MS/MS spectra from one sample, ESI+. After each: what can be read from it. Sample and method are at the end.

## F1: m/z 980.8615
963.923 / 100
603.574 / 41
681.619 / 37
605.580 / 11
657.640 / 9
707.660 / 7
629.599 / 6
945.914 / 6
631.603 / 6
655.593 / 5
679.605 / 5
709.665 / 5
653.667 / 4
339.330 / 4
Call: Tentative composition C63H114NO6+. Some main peaks are unassigned, so the spectrum may be mixed. Elutes at 28.6 min.

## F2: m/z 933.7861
933.790 / 100 [precursor]
627.534 / 13
649.518 / 11 [C41H70NaO4+]
651.533 / 9
605.551 / 8 [C39H73O4+]
677.548 / 6 [C43H74NaO4+]
628.538 / 4
629.551 / 4
650.521 / 3
652.537 / 3
655.567 / 3
606.554 / 2
339.290 / 2 [C21H39O3+]
678.554 / 2
Call: Tentative composition C59H106NaO6+. Elutes at 28.6 min.

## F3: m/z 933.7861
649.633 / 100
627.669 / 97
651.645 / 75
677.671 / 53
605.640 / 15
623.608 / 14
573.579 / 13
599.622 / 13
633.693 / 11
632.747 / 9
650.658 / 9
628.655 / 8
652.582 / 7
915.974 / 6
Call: Tentative composition C59H106NaO6+. A better scan would help confirm this. Elutes at 28.6 min.

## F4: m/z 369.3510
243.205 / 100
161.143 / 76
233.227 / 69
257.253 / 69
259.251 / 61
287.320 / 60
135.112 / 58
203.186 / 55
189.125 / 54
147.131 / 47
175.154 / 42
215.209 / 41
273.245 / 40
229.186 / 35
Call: Tentative composition C27H45+. A better scan would help confirm this. Some main peaks are unassigned, so the spectrum may be mixed. Elutes at 28.6 min.

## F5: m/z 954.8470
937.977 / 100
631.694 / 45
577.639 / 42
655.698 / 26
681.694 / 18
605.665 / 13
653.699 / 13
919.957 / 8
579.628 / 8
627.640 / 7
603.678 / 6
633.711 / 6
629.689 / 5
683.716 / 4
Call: Tentative composition C61H112NO6+. Elutes at 28.6 min.

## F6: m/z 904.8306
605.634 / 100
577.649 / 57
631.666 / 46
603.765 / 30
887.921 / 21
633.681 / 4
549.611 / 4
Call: Tentative composition C57H110NO6+. A better scan would help confirm this. Elutes at 28.7 min.

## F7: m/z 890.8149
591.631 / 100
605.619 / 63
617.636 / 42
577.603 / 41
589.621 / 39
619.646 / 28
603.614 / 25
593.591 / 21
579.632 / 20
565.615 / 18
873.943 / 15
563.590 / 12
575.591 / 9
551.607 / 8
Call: Tentative composition C56H108NO6+. Elutes at 28.7 min.

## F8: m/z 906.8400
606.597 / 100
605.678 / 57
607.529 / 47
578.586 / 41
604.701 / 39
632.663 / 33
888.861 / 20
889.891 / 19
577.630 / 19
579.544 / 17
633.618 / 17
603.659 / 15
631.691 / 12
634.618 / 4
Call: Tentative composition C57H110NO6+. The selected precursor is its M+2 isotope peak. Elutes at 28.7 min.

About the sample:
Organism or sample type: Homo sapiens
Acquired on: LTQ Orbitrap Velos
Study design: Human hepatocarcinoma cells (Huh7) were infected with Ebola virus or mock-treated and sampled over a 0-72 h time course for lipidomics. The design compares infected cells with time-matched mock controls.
Material: hepatocarcinoma cell line cells
Extract: chloroform/methanol lipid phase (MPLEx)
Treatment: mock infection (no virus)
Method: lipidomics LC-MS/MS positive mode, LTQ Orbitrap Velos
Time: 48 h
Project: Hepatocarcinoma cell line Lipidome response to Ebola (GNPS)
